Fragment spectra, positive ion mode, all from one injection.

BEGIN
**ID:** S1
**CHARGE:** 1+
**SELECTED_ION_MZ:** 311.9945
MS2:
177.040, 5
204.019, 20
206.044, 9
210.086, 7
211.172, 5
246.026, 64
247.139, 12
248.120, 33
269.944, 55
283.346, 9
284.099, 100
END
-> Reads as inorganic or metal-containing ion. A better scan would help confirm this. (p = 0.78). Observed at 229 s. CE 35.

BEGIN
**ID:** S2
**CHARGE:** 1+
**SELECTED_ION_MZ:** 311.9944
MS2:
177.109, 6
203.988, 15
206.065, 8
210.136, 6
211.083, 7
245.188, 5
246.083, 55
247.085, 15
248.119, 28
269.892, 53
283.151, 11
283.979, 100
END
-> Reads as inorganic or metal-containing ion. A better scan would help confirm this. (p = 0.78). Observed at 231 s. CE 35.

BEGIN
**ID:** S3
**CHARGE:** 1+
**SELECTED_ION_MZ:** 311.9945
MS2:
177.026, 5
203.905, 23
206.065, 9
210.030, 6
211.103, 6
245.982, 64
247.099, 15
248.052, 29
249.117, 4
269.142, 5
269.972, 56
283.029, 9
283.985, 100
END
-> Reads as inorganic or metal-containing ion. A better scan would help confirm this. (p = 0.78). Observed at 233 s. CE 35.

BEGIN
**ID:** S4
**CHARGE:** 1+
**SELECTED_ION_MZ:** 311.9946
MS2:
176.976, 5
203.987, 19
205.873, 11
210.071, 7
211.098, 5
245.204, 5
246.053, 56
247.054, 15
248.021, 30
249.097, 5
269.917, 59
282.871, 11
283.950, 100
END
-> Reads as inorganic or metal-containing ion. A better scan would help confirm this. (p = 0.78). Observed at 235 s. CE 35.

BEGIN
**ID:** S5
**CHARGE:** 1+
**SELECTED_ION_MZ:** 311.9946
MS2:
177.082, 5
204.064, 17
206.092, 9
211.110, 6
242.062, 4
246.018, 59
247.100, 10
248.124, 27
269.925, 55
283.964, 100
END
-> Reads as inorganic or metal-containing ion. A better scan would help confirm this. (p = 0.78). Observed at 237 s. CE 35.

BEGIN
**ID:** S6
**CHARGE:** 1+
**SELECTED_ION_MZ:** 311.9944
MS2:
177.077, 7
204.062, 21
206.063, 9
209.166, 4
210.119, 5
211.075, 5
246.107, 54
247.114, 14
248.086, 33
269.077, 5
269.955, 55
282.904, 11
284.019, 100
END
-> Reads as inorganic or metal-containing ion. A better scan would help confirm this. (p = 0.78). Observed at 239 s. CE 35.

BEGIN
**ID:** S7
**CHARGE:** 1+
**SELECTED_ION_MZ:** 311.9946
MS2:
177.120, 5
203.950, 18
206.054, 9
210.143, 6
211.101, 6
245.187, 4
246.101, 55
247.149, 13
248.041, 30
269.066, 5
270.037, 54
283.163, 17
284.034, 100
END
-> Reads as inorganic or metal-containing ion. A better scan would help confirm this. (p = 0.78). Observed at 244 s. CE 35.

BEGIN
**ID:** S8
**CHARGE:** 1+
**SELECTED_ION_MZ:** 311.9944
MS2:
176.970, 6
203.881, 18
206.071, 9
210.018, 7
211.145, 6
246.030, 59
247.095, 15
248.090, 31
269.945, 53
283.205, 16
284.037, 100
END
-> Reads as inorganic or metal-containing ion. A better scan would help confirm this. (p = 0.78). Observed at 246 s. CE 35.

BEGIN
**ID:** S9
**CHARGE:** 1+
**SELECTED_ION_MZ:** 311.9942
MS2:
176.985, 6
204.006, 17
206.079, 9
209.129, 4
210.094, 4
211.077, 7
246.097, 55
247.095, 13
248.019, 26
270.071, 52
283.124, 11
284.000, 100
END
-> Reads as inorganic or metal-containing ion. A better scan would help confirm this. (p = 0.78). Observed at 248 s. CE 35.

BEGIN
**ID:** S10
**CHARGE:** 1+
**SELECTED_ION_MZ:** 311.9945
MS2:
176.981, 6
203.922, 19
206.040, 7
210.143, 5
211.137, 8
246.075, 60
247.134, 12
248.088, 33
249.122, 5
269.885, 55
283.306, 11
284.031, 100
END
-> Reads as metal adduct ion. A better scan would help confirm this. (p = 0.69). Observed at 250 s. CE 35.

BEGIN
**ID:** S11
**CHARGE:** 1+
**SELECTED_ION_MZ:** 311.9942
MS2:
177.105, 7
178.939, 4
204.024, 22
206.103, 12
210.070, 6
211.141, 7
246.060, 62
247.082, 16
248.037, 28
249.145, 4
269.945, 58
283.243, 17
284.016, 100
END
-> Reads as metal adduct ion. A better scan would help confirm this. (p = 0.68). Observed at 252 s. CE 35.

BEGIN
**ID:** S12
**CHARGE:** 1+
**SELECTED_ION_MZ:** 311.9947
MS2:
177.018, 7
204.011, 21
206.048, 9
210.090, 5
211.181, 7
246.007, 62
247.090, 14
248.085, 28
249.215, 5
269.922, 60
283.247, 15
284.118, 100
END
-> Reads as metal adduct ion. A better scan would help confirm this. (p = 0.69). Observed at 255 s. CE 35.

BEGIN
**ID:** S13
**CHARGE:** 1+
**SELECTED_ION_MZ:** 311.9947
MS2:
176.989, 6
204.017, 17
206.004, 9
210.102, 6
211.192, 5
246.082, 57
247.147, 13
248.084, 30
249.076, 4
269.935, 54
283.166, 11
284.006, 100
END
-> Reads as metal adduct ion. A better scan would help confirm this. (p = 0.69). Observed at 257 s. CE 35.

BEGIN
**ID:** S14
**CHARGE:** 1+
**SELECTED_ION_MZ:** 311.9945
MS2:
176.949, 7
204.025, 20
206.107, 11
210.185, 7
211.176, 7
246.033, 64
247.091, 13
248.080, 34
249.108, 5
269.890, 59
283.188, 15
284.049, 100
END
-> Reads as metal adduct ion. A better scan would help confirm this. (p = 0.69). Observed at 259 s. CE 35.

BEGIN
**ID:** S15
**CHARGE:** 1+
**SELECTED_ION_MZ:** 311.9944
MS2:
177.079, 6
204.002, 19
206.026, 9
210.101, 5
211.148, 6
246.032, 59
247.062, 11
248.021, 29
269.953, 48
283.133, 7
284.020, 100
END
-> Reads as metal adduct ion. A better scan would help confirm this. (p = 0.68). Observed at 263 s. CE 35.

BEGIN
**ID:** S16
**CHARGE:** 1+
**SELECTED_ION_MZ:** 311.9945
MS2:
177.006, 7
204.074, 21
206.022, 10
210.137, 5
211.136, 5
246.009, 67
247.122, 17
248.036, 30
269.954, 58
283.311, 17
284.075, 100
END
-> Reads as metal adduct ion. A better scan would help confirm this. (p = 0.69). Observed at 268 s. CE 35.

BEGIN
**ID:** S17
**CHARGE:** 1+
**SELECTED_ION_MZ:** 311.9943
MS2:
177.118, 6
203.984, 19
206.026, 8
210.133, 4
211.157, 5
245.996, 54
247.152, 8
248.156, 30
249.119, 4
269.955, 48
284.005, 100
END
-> Reads as metal adduct ion. A better scan would help confirm this. (p = 0.69). Observed at 270 s. CE 35.

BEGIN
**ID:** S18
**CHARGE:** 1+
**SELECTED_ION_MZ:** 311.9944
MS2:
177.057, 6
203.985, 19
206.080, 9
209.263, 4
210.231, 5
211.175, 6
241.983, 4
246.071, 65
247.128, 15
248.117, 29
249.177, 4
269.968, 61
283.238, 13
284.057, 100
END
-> Reads as inorganic or metal-containing ion. A better scan would help confirm this. (p = 0.78). Observed at 276 s. CE 35.

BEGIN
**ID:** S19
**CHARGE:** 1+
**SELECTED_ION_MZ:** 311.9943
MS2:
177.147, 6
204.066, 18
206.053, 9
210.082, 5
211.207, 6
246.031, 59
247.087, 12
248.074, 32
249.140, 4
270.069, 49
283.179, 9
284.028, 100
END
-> Reads as inorganic or metal-containing ion. A better scan would help confirm this. (p = 0.78). Observed at 278 s. CE 35.

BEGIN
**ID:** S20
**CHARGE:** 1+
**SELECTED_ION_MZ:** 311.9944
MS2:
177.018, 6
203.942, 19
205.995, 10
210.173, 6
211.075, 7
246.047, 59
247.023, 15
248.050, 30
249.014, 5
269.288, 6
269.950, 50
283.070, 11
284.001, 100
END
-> Reads as inorganic or metal-containing ion. A better scan would help confirm this. (p = 0.78). Observed at 281 s. CE 35.

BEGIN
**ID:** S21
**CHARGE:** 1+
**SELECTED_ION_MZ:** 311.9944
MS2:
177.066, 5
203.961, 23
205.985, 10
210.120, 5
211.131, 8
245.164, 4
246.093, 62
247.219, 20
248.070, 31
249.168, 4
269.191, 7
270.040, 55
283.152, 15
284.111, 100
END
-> Reads as inorganic or metal-containing ion. A better scan would help confirm this. (p = 0.78). Observed at 283 s. CE 35.

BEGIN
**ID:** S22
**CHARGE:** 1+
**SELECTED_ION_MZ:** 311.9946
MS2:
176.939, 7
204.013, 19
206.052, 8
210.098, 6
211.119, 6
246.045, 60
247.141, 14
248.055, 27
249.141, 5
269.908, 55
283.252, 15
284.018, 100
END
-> Reads as inorganic or metal-containing ion. A better scan would help confirm this. (p = 0.78). Observed at 285 s. CE 35.

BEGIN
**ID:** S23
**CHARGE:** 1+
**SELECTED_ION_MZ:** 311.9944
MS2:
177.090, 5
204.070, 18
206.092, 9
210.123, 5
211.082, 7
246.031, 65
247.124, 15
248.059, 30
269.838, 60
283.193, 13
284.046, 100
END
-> Reads as inorganic or metal-containing ion. A better scan would help confirm this. (p = 0.78). Observed at 287 s. CE 35.

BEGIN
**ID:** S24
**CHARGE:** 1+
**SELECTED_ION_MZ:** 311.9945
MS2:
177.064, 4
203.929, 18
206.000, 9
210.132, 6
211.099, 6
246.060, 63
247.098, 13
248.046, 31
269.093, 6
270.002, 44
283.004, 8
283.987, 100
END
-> Reads as inorganic or metal-containing ion. A better scan would help confirm this. (p = 0.78). Observed at 289 s. CE 35.

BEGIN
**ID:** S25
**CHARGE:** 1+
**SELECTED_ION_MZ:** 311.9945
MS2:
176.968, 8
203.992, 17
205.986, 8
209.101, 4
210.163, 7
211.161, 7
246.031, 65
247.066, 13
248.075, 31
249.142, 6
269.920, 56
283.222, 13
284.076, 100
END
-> Reads as inorganic or metal-containing ion. A better scan would help confirm this. (p = 0.78). Observed at 291 s. CE 35.

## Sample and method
Organism listed for the study: Brassica oleracea var. capitata
Instrument: LTQ-FT (Thermo Fisher Scientific)
This injection: tissue: leaf; organism: Brassica oleracea var. capitata; cultivar: T-767
Dataset: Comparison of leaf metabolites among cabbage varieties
